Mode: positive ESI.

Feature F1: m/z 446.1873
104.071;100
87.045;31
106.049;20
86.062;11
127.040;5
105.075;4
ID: Fragments with one fitting formula: 106.049 C3H8NO3+, 104.071 C4H10NO2+. Formula: undetermined. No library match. RT 17 s.

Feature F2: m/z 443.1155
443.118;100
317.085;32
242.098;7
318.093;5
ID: C17H24NaO12+; most likely C17H24O12 as [M+Na]+. No structure assigned. RT 36 s.
Possible structures for C17H24O12 [M+Na]+ (probability): Cc1occc(=O)c1OC1OC(COC2OCC(O)C(O)C2O)C(O)C(O)C1O, p=0.22 | Cc1occc(=O)c1OC1OC(COC2OCC(O)(CO)C2O)C(O)C(O)C1O, p=0.12 | Cc1occc(=O)c1OC1OC(CO)C(O)C(O)C1OC1OCC(O)(CO)C1O, p=0.05 | OCC1(O)COC(OCC2OC(Oc3ccc(O)c(O)c3)C(O)C(O)C2O)C1O (in silico), p=0.03 | something else, p=0.58

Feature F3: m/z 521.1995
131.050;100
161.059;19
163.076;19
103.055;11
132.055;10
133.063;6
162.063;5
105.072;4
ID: Tentative composition C26H33O11+. This scan alone may not settle the call. RT 198 s.
Possible structures for C26H32O11 [M+H]+ (probability): Dehydrodiconiferyl alcohol 4-O-beta-D-glucopyranoside, COc1cc(C2Oc3c(OC)cc(C=CCO)cc3C2CO)ccc1OC1OC(CO)C(O)C(O)C1O, p=0.13 | something else, p=0.87

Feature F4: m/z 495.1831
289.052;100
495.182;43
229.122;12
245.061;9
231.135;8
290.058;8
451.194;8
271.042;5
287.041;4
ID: Ion formula C22H32NaO11+; adduct and structure open. This scan alone may not settle the call. RT 218 s.

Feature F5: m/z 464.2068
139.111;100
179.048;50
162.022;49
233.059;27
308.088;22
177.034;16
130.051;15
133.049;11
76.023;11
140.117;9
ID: [M+H]+ of C19H33N3O8S; probably 4-hydroxynonenal glutathione, CCCCCC(O)C(CC=O)SCC(NC(=O)CCC(N)C(=O)O)C(=O)NCC(=O)O or a near isomer. RT 223 s.
Possible structures for C19H33N3O8S [M+H]+ (probability): GSHNA, CCCCCC1OC(O)CC1SCC(NC(=O)CCC(N)C(=O)O)C(=O)NCC(=O)O, p=0.30 | 4-hydroxynonenal glutathione, CCCCCC(O)C(CC=O)SCC(NC(=O)CCC(N)C(=O)O)C(=O)NCC(=O)O, p=0.22 | CCCCCC(O)CC=C(O)NC(CCC(=O)NC(CS)C(=O)NCC(=O)O)C(=O)O, p=0.03 | something else, p=0.45

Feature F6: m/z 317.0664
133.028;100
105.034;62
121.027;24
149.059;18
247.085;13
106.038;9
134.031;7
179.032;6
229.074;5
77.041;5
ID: Ion formula C16H13O7+; adduct and structure open. This scan alone may not settle the call. RT 254 s.

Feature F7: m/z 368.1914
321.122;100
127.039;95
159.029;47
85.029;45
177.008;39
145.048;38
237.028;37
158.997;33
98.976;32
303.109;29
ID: Ion formula C15H30NO9+; adduct and structure open. Another ion of the same compound would help confirm this. Some main peaks are unassigned, so the spectrum may be mixed. RT 261 s.

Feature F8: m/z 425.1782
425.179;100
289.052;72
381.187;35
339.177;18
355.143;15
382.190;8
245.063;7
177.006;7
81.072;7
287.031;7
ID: Ion formula C19H30NaO9+; adduct and structure open. This scan alone may not settle the call. RT 306 s.

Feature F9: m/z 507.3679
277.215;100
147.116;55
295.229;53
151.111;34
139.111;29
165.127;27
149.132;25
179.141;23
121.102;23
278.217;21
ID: Fragments with one fitting formula: 149.132 C11H17+, 121.102 C9H13+. Formula: undetermined. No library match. RT 313 s.

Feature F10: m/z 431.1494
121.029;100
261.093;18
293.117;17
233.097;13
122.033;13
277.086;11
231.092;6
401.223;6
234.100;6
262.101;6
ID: Formula: undetermined. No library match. RT 331 s.

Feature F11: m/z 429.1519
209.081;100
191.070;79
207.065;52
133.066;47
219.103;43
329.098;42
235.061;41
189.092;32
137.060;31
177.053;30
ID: [M+Na]+ of C21H26O8; a weak lead is CC=C(C)C(=O)OC(c1cc(OC)c2c(c1)OCO2)C(C)OC(=O)C1(C)OC1C or something close to it. RT 415 s.
Possible structures for C21H26O8 [M+Na]+ (probability): CC=C(C)C(=O)OC(c1cc(OC)c2c(c1)OCO2)C(C)OC(=O)C1(C)OC1C, p=0.19 | COc1cc(C(OC(=O)C=C(C)C)C(C)OC(=O)C2(C)OC2C)cc2c1OCO2, p=0.14 | something else, p=0.67

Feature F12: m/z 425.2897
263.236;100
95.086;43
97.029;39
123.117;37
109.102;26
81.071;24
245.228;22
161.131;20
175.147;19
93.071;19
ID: Mass differences fit C6H12O6 to 245.228. Assigned ions: 123.117 C9H15+, 109.102 C8H13+, 97.029 C5H5O2+, 95.086 C7H11+. Ion formula C24H41O6+; adduct and structure open. RT 420 s.

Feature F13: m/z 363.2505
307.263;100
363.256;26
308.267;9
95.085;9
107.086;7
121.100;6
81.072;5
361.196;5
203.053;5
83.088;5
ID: Fragments with one fitting formula: 107.086 C8H11+, 95.085 C7H11+. Formula: undetermined. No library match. RT 451 s.

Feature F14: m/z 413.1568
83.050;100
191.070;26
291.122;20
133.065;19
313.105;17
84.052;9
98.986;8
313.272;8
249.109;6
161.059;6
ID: C21H26NaO7+; most likely C21H26O7 as [M+Na]+. No structure assigned. Another ion of the same compound would help confirm this. RT 453 s.

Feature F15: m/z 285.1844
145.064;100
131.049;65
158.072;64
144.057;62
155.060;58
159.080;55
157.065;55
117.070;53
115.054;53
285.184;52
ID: Fragments with one fitting formula: 117.070 C9H9+, 115.054 C9H7+. Formula: undetermined. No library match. RT 469 s.

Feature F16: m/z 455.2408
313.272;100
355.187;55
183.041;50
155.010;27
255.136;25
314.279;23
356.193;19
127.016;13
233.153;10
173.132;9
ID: Ion formula C25H36NaO6+; adduct and structure open. This scan alone may not settle the call. RT 471 s.

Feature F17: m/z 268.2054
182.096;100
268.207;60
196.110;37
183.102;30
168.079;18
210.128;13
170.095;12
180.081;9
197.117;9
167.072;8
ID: Formula: undetermined. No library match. RT 488 s.

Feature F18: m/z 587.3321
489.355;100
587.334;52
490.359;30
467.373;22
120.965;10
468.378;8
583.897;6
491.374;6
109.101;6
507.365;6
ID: Fragments: 489.355 C28H50NaO5+, 467.373 C26H52NaO5+. Probably PA 25:1;O, C28H53O9P, as [M+Na]+. RT 519 s.

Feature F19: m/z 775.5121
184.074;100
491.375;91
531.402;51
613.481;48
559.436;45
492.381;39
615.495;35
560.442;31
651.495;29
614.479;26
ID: Formula: undetermined. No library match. RT 549 s.

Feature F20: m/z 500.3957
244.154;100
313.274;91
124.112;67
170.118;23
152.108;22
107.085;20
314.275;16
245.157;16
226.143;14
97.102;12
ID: Fragments with one fitting formula: 170.118 C9H16NO2+, 152.108 C9H14NO+, 124.112 C8H14N+, 97.102 C7H13+. Formula: undetermined. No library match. RT 557 s.

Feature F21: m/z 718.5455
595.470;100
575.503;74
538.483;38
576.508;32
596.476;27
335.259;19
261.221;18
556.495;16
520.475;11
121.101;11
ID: Mass differences fit C6H10O5 to 556.495, C6H12O6 to 538.483. Tentative composition C39H76NO10+. RT 563 s.

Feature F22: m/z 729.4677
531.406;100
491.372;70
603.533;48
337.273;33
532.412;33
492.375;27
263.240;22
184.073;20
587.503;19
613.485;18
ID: Formula: undetermined. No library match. RT 565 s.

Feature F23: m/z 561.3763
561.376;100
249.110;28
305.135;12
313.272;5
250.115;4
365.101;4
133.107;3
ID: Tentative composition C31H54NaO7+. RT 568 s.

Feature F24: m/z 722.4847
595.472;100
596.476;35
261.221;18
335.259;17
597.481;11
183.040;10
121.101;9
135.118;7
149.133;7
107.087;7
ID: Fragments with one fitting formula: 149.133 C11H17+, 135.118 C10H15+, 121.101 C9H13+. Formula: undetermined. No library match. RT 571 s.

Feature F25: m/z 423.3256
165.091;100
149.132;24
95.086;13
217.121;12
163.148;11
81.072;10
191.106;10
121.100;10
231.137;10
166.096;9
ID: Tentative composition C29H43O2+. This scan alone may not settle the call. RT 576 s.
Possible structures (probability): Vatiquinone, CC(C)=CCCC(C)=CCCC(C)=CCCC(C)(O)CCC1=C(C)C(=O)C(C)=C(C)C1=O as [M+H-H2O]+, p=0.20 | CC(C)=CCCC(C)=CC=CC(C)=CCCC1(C)CCc2c(C)c(O)c(C)c(C)c2O1 as [M+H]+, p=0.14 | something else, p=0.66

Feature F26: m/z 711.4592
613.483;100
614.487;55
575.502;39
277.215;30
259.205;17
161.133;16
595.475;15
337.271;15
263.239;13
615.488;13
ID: Mass differences fit H3PO4 to 613.483. Fragments with one fitting formula: 161.133 C12H17+. Formula: undetermined. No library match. RT 594 s.

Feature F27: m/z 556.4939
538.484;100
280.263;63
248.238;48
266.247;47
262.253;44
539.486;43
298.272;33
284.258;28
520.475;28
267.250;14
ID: Mass differences fit H2O to 538.484, 2 H2O to 520.475. Main product ions: 538.484 C33H64NO4+, 280.263 C18H34NO+, 248.238 C17H30N+. C33H66NO5+; most likely C33H65NO5 as [M+H]+. No structure assigned. Class: Sphingolipids. RT 605 s.

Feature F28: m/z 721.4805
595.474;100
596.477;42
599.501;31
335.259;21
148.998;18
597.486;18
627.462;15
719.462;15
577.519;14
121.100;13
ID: C41H70O8P+; most likely C41H69O8P as [M+H]+. No structure assigned. RT 606 s.

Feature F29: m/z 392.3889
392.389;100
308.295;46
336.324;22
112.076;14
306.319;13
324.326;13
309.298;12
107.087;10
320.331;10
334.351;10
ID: Fragments with one fitting formula: 112.076 C6H10NO+. Formula: undetermined. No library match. RT 607 s.

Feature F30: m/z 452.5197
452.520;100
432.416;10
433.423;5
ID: Tentative composition C31H66N+. This scan alone may not settle the call. RT 609 s.

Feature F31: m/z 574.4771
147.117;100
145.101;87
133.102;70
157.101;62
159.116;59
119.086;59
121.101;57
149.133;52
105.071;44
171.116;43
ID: Fragments with one fitting formula: 157.101 C12H13+, 149.133 C11H17+, 147.117 C11H15+, 145.101 C11H13+, 133.102 C10H13+, 121.101 C9H13+, 119.086 C9H11+, 105.071 C8H9+. Formula: undetermined. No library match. RT 630 s.

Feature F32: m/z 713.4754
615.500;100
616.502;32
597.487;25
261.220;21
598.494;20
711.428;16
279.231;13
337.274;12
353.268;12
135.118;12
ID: Mass differences fit H3PO4 to 615.500. Tentative composition C37H71NaO9P+. Another ion of the same compound would help confirm this. RT 645 s.

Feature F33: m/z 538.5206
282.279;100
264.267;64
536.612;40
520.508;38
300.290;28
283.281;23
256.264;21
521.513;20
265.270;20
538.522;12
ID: Fragments: 300.290 C18H38NO2+, 282.279 C18H36NO+. Tentatively the lipid Cer 34:1;O2 (C34H67NO3, [M+H]+). RT 656 s.

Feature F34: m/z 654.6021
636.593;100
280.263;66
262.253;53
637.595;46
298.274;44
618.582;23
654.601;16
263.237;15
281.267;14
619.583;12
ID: Mass differences fit H2O to 636.593, 2 H2O to 618.582. Formula: undetermined. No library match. RT 738 s.

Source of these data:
Source given for the study: food metagenome
MS platform: maXis
This injection: setting: solid material, frozen; food category: food_source_plant; method: C18 reverse phase UHPLC, ESI positive, Bruker maXis impact HD; extract: ethanol-water (19:1); material: Carrots_raw
Data set: GFOP - Food - Beverage - Data set 1
Tags: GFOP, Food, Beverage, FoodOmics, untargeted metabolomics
